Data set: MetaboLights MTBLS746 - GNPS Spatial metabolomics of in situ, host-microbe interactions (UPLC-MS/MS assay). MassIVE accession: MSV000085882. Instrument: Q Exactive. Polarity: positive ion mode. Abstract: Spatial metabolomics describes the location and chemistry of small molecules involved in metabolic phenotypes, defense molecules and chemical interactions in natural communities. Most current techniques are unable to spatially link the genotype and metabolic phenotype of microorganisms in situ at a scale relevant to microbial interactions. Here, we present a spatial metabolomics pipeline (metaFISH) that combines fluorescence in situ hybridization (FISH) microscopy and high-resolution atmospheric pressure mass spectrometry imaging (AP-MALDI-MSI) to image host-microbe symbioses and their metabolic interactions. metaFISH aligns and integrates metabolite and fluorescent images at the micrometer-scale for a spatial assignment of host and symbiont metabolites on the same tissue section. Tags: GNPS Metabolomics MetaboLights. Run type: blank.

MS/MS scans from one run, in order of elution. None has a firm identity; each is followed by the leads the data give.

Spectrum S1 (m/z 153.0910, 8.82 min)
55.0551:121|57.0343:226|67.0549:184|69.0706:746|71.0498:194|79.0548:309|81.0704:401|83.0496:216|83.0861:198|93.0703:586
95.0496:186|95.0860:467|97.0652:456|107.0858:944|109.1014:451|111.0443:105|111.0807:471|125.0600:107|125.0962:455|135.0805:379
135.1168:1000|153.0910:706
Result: The ion is C9H13O2+. Confidence 1.00.
Fragment ions: 153.0910 C9H13O2+ (precursor); 135.0805 C9H11O+; 125.0962 C8H13O+; 125.0600 C7H9O2+; 111.0807 C7H11O+; 111.0443 C6H7O2+; 109.1014 C8H13+; 107.0858 C8H11+; 97.0652 C6H9O+; 95.0860 C7H11+; 95.0496 C6H7O+; 93.0703 C7H9+; 83.0861 C6H11+; 83.0496 C5H7O+; 81.0704 C6H9+; 79.0548 C6H7+; 71.0498 C4H7O+; 69.0706 C5H9+; 67.0549 C5H7+; 57.0343 C3H5O+; 55.0551 C4H7+

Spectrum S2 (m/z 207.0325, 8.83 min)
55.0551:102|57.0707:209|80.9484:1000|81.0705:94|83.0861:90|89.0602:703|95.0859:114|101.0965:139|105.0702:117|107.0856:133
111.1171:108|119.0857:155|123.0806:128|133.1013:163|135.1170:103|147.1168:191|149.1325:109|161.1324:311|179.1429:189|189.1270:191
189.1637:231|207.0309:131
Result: Low-mass fragments fit 89.0602 C4H9O2+, 83.0861 C6H11+, 81.0705 C6H9+, 57.0707 C4H9+, 55.0551 C4H7+. Possible markers: 89.0602 (polyethylene glycol unit). No confident formula. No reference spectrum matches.

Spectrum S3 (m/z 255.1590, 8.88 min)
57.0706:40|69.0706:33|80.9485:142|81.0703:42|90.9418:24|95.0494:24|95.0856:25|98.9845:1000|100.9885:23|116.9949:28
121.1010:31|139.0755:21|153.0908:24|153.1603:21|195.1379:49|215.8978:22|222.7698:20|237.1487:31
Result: Best ion formula, uncertain: C14H23O4+. This spectrum alone may not be enough to confirm it. Some main peaks are unassigned, so the spectrum may be mixed.

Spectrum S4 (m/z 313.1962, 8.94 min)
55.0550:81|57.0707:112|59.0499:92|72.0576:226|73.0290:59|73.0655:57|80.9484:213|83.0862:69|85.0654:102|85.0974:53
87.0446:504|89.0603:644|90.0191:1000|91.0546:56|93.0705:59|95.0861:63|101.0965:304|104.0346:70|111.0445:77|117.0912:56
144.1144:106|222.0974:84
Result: Likely formula C12H25NO7 ([M+NH4]+, ion C12H29N2O7+). Confidence 0.84.
Fragment ions: 117.0912 C6H13O2+; 111.0445 C6H7O2+; 104.0346 C3H6NO3+; 101.0965 C6H13O+; 95.0861 C7H11+; 93.0705 C7H9+; 91.0546 C7H7+; 90.0191 C2H4NO3+; 89.0603 C4H9O2+; 87.0446 C4H7O2+; 85.0654 C5H9O+; 83.0862 C6H11+; 73.0655 C4H9O+; 73.0290 C3H5O2+; 59.0499 C3H7O+; 57.0707 C4H9+; 55.0550 C4H7+
Chance of each structure for C12H25NO7 [M+NH4]+: CCCCOCCOCCOCCOCCO[N+](=O)[O-] (in silico), p=0.22; not listed, p=0.78

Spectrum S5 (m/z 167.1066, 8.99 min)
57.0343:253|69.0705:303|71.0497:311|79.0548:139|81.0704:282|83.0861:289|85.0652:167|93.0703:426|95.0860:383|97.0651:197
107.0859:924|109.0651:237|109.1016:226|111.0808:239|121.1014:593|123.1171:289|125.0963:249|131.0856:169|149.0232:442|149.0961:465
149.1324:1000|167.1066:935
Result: The ion is C10H15O2+. Confidence 0.99.
Fragment ions: 167.1066 C10H15O2+ (precursor); 149.0961 C10H13O+; 131.0856 C10H11+; 125.0963 C8H13O+; 123.1171 C9H15+; 121.1014 C9H13+; 111.0808 C7H11O+; 109.1016 C8H13+; 109.0651 C7H9O+; 107.0859 C8H11+; 97.0651 C6H9O+; 95.0860 C7H11+; 93.0703 C7H9+; 85.0652 C5H9O+; 83.0861 C6H11+; 81.0704 C6H9+; 79.0548 C6H7+; 71.0497 C4H7O+; 69.0705 C5H9+; 57.0343 C3H5O+

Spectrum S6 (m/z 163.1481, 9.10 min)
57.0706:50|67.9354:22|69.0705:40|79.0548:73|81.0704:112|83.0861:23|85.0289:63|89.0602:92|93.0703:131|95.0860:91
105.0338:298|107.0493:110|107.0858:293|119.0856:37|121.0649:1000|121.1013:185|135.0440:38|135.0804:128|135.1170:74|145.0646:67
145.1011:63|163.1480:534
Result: The ion is C12H19+. This ion alone may not settle the call.

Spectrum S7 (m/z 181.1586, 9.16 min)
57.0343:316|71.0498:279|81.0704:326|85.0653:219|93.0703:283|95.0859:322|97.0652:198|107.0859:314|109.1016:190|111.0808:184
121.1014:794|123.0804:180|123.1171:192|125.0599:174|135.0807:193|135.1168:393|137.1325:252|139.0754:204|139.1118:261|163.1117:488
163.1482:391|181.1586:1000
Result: Likely formula C12H20O ([M+H]+, ion C12H21O+). Confidence 0.75.
Fragment ions: 181.1586 C12H21O+ (precursor); 163.1482 C12H19+; 139.1118 C9H15O+; 137.1325 C10H17+; 135.1168 C10H15+; 123.1171 C9H15+; 123.0804 C8H11O+; 121.1014 C9H13+; 111.0808 C7H11O+; 109.1016 C8H13+; 107.0859 C8H11+; 97.0652 C6H9O+; 95.0859 C7H11+; 93.0703 C7H9+; 85.0653 C5H9O+; 81.0704 C6H9+; 71.0498 C4H7O+; 57.0343 C3H5O+

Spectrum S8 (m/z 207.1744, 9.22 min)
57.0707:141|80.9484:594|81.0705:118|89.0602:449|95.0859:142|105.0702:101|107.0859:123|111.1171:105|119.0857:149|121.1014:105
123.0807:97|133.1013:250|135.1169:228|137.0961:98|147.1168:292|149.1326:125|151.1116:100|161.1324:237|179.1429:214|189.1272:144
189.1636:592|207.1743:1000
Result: The ion is C14H23O+. Confidence 1.00.
Fragment ions: 207.1743 C14H23O+ (precursor); 189.1636 C14H21+; 179.1429 C12H19O+; 161.1324 C12H17+; 151.1116 C10H15O+; 149.1326 C11H17+; 147.1168 C11H15+; 137.0961 C9H13O+; 135.1169 C10H15+; 133.1013 C10H13+; 123.0807 C8H11O+; 121.1014 C9H13+; 119.0857 C9H11+; 111.1171 C8H15+; 107.0859 C8H11+; 105.0702 C8H9+; 95.0859 C7H11+; 81.0705 C6H9+; 57.0707 C4H9+

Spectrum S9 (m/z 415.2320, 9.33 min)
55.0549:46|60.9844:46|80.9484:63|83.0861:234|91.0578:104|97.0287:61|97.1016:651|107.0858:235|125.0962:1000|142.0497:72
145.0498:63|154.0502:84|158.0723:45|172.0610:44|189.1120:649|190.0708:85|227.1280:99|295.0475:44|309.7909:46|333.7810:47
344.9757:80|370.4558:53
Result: The ion is C21H35O8+. This scan alone may not settle the call. Confidence 0.91.
Fragment ions: 227.1280 C12H19O4+; 189.1120 C9H17O4+; 145.0498 C6H9O4+; 125.0962 C8H13O+; 107.0858 C8H11+; 97.1016 C7H13+; 97.0287 C5H5O2+; 83.0861 C6H11+; 55.0549 C4H7+

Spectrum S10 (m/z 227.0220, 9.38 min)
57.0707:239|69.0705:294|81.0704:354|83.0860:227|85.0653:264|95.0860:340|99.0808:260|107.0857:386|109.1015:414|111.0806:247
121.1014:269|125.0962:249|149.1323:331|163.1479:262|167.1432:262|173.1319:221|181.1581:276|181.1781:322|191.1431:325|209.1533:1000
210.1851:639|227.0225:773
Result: Low-mass fragments fit 85.0653 C5H9O+, 69.0705 C5H9+, 57.0707 C4H9+. No confident formula. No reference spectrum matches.

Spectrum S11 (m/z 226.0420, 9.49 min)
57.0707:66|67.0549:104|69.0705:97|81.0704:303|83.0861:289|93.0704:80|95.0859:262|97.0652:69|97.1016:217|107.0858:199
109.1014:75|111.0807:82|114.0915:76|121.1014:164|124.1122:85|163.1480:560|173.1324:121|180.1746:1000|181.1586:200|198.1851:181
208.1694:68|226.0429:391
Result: No confident formula. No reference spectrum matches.

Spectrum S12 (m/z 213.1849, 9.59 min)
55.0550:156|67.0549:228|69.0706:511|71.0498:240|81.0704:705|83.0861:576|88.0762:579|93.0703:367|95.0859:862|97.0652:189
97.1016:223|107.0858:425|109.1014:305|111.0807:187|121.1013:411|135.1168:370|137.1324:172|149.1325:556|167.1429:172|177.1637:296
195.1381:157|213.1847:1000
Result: Likely formula C13H24O2 ([M+H]+, ion C13H25O2+). Confidence 0.88.
Fragment ions: 213.1847 C13H25O2+ (precursor); 177.1637 C13H21+; 167.1429 C11H19O+; 149.1325 C11H17+; 137.1324 C10H17+; 135.1168 C10H15+; 111.0807 C7H11O+; 109.1014 C8H13+; 107.0858 C8H11+; 97.1016 C7H13+; 97.0652 C6H9O+; 95.0859 C7H11+; 93.0703 C7H9+; 83.0861 C6H11+; 81.0704 C6H9+; 71.0498 C4H7O+; 69.0706 C5H9+; 67.0549 C5H7+; 55.0550 C4H7+

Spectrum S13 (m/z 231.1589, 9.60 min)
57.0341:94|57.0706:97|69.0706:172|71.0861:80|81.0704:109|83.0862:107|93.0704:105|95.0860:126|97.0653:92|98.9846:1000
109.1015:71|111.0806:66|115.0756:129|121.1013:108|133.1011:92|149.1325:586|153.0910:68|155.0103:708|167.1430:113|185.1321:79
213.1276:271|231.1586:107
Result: The ion is C12H23O4+.

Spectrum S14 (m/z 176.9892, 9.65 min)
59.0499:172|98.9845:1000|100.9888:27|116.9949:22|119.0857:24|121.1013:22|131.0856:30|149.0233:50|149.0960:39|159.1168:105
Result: No confident formula. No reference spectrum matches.

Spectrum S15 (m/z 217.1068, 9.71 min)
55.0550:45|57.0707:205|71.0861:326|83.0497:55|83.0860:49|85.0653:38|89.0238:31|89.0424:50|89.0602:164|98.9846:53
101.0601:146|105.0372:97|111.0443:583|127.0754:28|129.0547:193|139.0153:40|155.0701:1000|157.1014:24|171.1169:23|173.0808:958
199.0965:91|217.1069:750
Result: [M+H]+ of C10H16O5; a weak lead is Lactone G (AA-DEG), O=C1CCCCC(=O)OCCOCCO1 or something close to it. Confidence 0.60.
Fragment ions: 217.1069 C10H17O5+ (precursor); 199.0965 C10H15O4+; 173.0808 C8H13O4+; 155.0701 C8H11O3+; 129.0547 C6H9O3+; 111.0443 C6H7O2+; 101.0601 C5H9O2+; 89.0602 C4H9O2+; 83.0860 C6H11+; 83.0497 C5H7O+; 71.0861 C5H11+; 57.0707 C4H9+; 55.0550 C4H7+
Chance of each structure for C10H16O5 [M+H]+: Lactone G (AA-DEG), O=C1CCCCC(=O)OCCOCCO1, p=0.30; not listed, p=0.70
